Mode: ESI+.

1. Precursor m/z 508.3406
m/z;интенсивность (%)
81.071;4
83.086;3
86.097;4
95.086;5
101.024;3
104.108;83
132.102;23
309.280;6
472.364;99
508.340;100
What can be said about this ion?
By mass alone: 132.102 C6H14NO2+, 104.108 C5H14NO+. Eluted at 639 s.

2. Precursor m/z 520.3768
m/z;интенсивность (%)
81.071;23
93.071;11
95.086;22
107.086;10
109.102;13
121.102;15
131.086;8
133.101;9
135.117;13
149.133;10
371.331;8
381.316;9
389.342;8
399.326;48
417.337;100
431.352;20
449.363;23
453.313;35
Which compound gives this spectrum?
By mass alone: 149.133 C11H17+, 135.117 C10H15+, 133.101 C10H13+, 131.086 C10H11+, 121.102 C9H13+, 109.102 C8H13+, 107.086 C8H11+, 95.086 C7H11+, 93.071 C7H9+, 81.071 C6H9+. Eluted at 688 s.

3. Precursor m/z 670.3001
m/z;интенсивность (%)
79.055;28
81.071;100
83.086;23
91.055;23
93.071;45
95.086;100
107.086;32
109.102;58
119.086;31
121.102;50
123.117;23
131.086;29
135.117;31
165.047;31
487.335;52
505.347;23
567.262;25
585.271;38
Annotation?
By mass alone: 135.117 C10H15+, 131.086 C10H11+, 123.117 C9H15+, 121.102 C9H13+, 119.086 C9H11+, 109.102 C8H13+, 107.086 C8H11+, 95.086 C7H11+, 93.071 C7H9+, 91.055 C7H7+, 83.086 C6H11+, 81.071 C6H9+, 79.055 C6H7+. Eluted at 754 s.

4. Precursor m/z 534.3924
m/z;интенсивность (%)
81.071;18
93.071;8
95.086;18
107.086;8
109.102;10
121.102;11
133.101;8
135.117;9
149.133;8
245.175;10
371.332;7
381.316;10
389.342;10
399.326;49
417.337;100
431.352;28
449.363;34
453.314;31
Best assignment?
C29H57ClNO5+; most likely C29H53ClO5 as [M+NH4]+. No structure assigned. Eluted at 723 s.

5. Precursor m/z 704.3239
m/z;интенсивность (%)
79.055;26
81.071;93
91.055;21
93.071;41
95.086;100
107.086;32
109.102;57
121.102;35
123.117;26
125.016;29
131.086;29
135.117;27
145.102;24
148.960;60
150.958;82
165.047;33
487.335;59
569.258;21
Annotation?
By mass alone: 135.117 C10H15+, 131.086 C10H11+, 123.117 C9H15+, 121.102 C9H13+, 109.102 C8H13+, 107.086 C8H11+, 95.086 C7H11+, 93.071 C7H9+, 91.055 C7H7+, 81.071 C6H9+, 79.055 C6H7+. Eluted at 738 s.

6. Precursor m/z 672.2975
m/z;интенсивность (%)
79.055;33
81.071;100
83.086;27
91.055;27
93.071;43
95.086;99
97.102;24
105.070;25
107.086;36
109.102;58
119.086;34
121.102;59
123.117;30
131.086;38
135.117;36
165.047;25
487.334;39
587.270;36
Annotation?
By mass alone: 135.117 C10H15+, 131.086 C10H11+, 123.117 C9H15+, 121.102 C9H13+, 119.086 C9H11+, 109.102 C8H13+, 107.086 C8H11+, 105.070 C8H9+, 97.102 C7H13+, 95.086 C7H11+, 93.071 C7H9+, 91.055 C7H7+, 83.086 C6H11+, 81.071 C6H9+, 79.055 C6H7+. Eluted at 753 s.

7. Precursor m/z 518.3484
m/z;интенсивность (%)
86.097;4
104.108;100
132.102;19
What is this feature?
Ion formula probably C30H48NO6+. A better scan would help confirm this. Confidence 0.89. Eluted at 643 s.
Assigned peaks: 104.108: C5H14NO+ | 132.102: C6H14NO2+

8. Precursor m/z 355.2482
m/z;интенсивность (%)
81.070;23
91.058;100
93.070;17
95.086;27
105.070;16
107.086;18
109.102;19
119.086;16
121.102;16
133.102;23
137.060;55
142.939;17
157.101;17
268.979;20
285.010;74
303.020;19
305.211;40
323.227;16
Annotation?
C20H35O5+; most likely C20H34O5 as [M+H]+. No structure assigned. Confidence 0.83. Eluted at 628 s.
Assigned peaks: 81.070: C6H9+ | 93.070: C7H9+ | 95.086: C7H11+ | 105.070: C8H9+ | 107.086: C8H11+ | 109.102: C8H13+ | 119.086: C9H11+ | 121.102: C9H13+ | 133.102: C10H13+ | 137.060: C8H9O2+ | 157.101: C12H13+ (loss of C8H22O5) | 305.211: C19H29O3+ (loss of CH6O2)

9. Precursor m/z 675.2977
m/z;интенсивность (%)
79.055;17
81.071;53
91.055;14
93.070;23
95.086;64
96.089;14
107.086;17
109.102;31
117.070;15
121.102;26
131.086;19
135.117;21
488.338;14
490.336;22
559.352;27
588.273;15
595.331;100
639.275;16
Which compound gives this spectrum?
By mass alone: 135.117 C10H15+, 131.086 C10H11+, 121.102 C9H13+, 117.070 C9H9+, 109.102 C8H13+, 107.086 C8H11+, 95.086 C7H11+, 93.070 C7H9+, 91.055 C7H7+, 81.071 C6H9+, 79.055 C6H7+. Eluted at 755 s.

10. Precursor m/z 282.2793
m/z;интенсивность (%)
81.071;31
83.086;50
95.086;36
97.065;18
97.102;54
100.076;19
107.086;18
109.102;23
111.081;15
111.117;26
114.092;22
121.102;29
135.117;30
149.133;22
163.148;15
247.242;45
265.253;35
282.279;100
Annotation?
A weak lead: FA 18:1 amide, C18H35NO, [M+H]+. Confidence 0.52. Eluted at 671 s.
Assigned peaks: 81.071: C6H9+ | 83.086: C6H11+ (loss of C12H25NO) | 95.086: C7H11+ (loss of C11H25NO) | 97.065: C6H9O+ (loss of C12H27N) | 97.102: C7H13+ (loss of C11H23NO) | 100.076: C5H10NO+ (loss of C13H26) | 107.086: C8H11+ (loss of C10H25NO) | 109.102: C8H13+ (loss of C10H23NO) | 111.081: C7H11O+ (loss of C11H25N) | 111.117: C8H15+ (loss of C10H21NO) | 114.092: C6H12NO+ (loss of C12H24) | 121.102: C9H13+ (loss of C9H23NO) | 135.117: C10H15+ (loss of C8H21NO) | 149.133: C11H17+ (loss of C7H19NO) | 247.242: C18H31+ (loss of H2O + NH3) | 265.253: C18H33O+ (loss of NH3) | 282.279: precursor

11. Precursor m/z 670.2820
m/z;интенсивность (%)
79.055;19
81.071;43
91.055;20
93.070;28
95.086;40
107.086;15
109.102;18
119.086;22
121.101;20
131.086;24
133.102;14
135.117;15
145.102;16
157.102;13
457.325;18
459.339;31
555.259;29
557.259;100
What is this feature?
By mass alone: 157.102 C12H13+, 135.117 C10H15+, 133.102 C10H13+, 131.086 C10H11+, 121.101 C9H13+, 119.086 C9H11+, 109.102 C8H13+, 107.086 C8H11+, 95.086 C7H11+, 93.070 C7H9+, 91.055 C7H7+, 81.071 C6H9+, 79.055 C6H7+. Eluted at 775 s.

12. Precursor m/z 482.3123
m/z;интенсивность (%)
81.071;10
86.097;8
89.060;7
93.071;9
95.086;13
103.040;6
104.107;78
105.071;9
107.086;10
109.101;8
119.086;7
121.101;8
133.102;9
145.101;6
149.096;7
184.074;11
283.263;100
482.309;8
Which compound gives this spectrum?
Ion formula probably C26H44NO7+. Confidence 0.61. Eluted at 633 s.
Assigned peaks: 81.071: C6H9+ | 86.097: C5H12N+ | 93.071: C7H9+ | 95.086: C7H11+ | 103.040: C4H7O3+ | 104.107: C5H14NO+ | 105.071: C8H9+ | 107.086: C8H11+ | 109.101: C8H13+ | 119.086: C9H11+ | 121.101: C9H13+ | 133.102: C10H13+ | 149.096: C10H13O+ | 184.074: C9H12O4+• | 283.263: C18H35O2+ (loss of C8H9NO5) | 482.309: precursor

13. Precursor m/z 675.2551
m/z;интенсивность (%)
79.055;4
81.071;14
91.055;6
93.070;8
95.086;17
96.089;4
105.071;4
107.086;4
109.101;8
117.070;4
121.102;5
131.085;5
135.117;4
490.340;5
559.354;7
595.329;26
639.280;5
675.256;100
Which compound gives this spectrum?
Mass differences fit HCl to 639.280. By mass alone: 135.117 C10H15+, 121.102 C9H13+, 117.070 C9H9+, 109.101 C8H13+, 107.086 C8H11+, 105.071 C8H9+, 95.086 C7H11+, 93.070 C7H9+, 91.055 C7H7+, 81.071 C6H9+, 79.055 C6H7+. Eluted at 754 s.

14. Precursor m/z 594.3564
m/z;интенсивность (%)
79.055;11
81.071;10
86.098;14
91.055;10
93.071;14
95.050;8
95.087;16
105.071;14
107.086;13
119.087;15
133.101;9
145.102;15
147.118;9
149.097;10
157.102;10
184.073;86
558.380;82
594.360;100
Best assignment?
By mass alone: 157.102 C12H13+, 149.097 C10H13O+, 147.118 C11H15+, 133.101 C10H13+, 107.086 C8H11+, 105.071 C8H9+, 95.050 C6H7O+, 91.055 C7H7+, 79.055 C6H7+. Eluted at 634 s.

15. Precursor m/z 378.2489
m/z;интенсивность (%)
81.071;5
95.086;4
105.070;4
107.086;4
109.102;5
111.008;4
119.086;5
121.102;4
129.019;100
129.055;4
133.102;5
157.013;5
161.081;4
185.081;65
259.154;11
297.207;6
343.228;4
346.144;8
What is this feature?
[M+NH4]+ of C18H32O7; best candidate, uncertain: Tributyl citrate, CCCCOC(=O)CC(O)(CC(=O)OCCCC)C(=O)OCCCC. Class: Carboxylic acids and derivatives. Confidence 0.57. Eluted at 632 s.
Assigned peaks: 81.071: C6H9+ | 109.102: C8H13+ | 119.086: C9H11+ | 129.019: C5H5O4+ | 133.102: C10H13+ | 157.013: C6H5O5+ | 185.081: C9H13O4+ (loss of C9H23NO3) | 297.207: C17H29O4+ (loss of CH7NO3)
Chance of each structure for C18H32O7 [M+NH4]+: Tributyl citrate, CCCCOC(=O)CC(O)(CC(=O)OCCCC)C(=O)OCCCC: 0.57 | tris(2-methylpropyl) 2-hydroxypropane-1,2,3-tricarboxylate, CC(C)COC(=O)CC(O)(CC(=O)OCC(C)C)C(=O)OCC(C)C: 0.10 | CCCCOC(=O)CC(O)(CC(=O)OCC(C)C)C(=O)OCC(C)C: 0.04 | not listed: 0.29

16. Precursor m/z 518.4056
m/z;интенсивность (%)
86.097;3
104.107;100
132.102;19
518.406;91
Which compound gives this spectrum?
Tentatively LDGCC 18:0, CCCCCCCCCCCCCCCCCC(=O)OCC(O)COC(OCC[N+](C)(C)C)C(=O)[O-] or a related isomer (C28H55NO7, [M+H]+). Confidence 0.61. Eluted at 645 s.
Assigned peaks: 104.107: C5H14NO+ | 132.102: C6H14NO2+ | 518.406: precursor
Chance of each structure for C28H55NO7 [M+H]+: LDGCC 18:0, CCCCCCCCCCCCCCCCCC(=O)OCC(O)COC(OCC[N+](C)(C)C)C(=O)[O-]: 0.61 | not listed: 0.39

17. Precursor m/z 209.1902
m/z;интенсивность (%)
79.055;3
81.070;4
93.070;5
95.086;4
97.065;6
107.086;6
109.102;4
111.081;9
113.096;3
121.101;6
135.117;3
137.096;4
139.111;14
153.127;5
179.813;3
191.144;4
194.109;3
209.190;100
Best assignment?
C14H25O+; most likely C14H24O as [M+H]+. No structure assigned. Confidence 0.79. Eluted at 644 s.
Assigned peaks: 79.055: C6H7+ (loss of C8H18O) | 81.070: C6H9+ (loss of C8H16O) | 93.070: C7H9+ (loss of C7H16O) | 95.086: C7H11+ (loss of C7H14O) | 97.065: C6H9O+ (loss of C8H16) | 107.086: C8H11+ (loss of C6H14O) | 109.102: C8H13+ (loss of C6H12O) | 111.081: C7H11O+ (loss of C7H14) | 121.101: C9H13+ (loss of C5H12O) | 135.117: C10H15+ (loss of C4H10O) | 137.096: C9H13O+ (loss of C5H12) | 139.111: C9H15O+ (loss of C5H10) | 153.127: C10H17O+ (loss of C4H8) | 209.190: precursor

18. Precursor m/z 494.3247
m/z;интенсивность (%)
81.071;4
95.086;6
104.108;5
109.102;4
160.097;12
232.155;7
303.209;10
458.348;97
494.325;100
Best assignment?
By mass alone: 160.097 C7H14NO3+, 104.108 C5H14NO+, 95.086 C7H11+. Eluted at 632 s.

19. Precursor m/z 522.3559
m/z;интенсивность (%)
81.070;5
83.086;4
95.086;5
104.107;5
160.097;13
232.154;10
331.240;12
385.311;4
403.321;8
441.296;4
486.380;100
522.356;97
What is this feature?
By mass alone: 104.107 C5H14NO+, 95.086 C7H11+, 81.070 C6H9+. Eluted at 709 s.

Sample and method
Source given for the study: environmental samples
MS platform: Q Exactive
Study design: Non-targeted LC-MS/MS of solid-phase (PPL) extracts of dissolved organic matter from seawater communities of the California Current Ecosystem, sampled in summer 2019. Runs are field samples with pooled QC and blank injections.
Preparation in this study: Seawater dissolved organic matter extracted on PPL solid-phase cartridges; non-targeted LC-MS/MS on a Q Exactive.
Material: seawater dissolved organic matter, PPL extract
Extract: PPL solid-phase extraction
Setting: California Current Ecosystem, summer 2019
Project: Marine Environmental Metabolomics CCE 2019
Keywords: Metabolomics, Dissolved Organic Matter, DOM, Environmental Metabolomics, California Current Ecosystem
